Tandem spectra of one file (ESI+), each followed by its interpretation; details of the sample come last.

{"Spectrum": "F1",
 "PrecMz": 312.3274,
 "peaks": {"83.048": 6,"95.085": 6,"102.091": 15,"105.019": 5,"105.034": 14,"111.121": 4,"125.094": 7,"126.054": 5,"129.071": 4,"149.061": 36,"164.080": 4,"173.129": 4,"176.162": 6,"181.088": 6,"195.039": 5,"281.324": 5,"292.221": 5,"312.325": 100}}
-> Ion formula probably C20H42NO+. This scan alone may not settle the call. tR 486 s.

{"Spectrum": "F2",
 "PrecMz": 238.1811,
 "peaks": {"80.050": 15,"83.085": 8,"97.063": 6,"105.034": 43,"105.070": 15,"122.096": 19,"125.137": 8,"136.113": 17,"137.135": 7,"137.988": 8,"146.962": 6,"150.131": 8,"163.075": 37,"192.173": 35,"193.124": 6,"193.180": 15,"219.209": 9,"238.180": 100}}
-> Ion formula probably C14H24NO2+. This scan alone may not settle the call. tR 309 s.

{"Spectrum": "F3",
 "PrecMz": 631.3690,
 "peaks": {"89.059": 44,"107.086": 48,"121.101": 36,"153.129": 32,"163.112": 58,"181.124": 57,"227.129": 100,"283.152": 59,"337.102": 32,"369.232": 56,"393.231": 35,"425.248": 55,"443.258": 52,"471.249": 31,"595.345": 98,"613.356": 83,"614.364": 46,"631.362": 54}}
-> Small ions: 163.112 C11H15O+, 107.086 C8H11+, 89.059 C4H9O2+. Commonly read as 89.059 (polyethylene glycol unit), though other structures fit. No confident formula. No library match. tR 269 s.

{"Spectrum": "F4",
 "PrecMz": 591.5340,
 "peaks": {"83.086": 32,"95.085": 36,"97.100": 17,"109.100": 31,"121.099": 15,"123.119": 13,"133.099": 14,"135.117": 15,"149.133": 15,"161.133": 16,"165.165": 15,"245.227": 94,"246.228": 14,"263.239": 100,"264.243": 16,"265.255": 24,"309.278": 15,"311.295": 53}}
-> Small ions: 161.133 C12H17+, 149.133 C11H17+, 135.117 C10H15+, 83.086 C6H11+. No confident formula. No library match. tR 587 s.

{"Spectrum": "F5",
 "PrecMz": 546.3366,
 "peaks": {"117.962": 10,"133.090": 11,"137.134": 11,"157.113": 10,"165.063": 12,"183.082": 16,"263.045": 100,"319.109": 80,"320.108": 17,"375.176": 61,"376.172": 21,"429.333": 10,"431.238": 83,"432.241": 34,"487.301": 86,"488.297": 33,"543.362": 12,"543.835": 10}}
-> No confident formula. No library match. tR 408 s.

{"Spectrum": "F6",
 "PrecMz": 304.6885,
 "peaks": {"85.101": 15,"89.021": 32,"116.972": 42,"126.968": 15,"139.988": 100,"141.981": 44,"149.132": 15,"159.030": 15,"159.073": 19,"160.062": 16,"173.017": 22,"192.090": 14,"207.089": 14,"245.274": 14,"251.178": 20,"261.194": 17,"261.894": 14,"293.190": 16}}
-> Small ions: 85.101 C6H13+. No confident formula. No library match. tR 500 s.

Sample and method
Sample origin: Homo sapiens
MS platform: maXis
Extract: 90% EtOH
Clinical group: vaginal birth
Material: stool
Treatment: antibiotic use within <1 week
Data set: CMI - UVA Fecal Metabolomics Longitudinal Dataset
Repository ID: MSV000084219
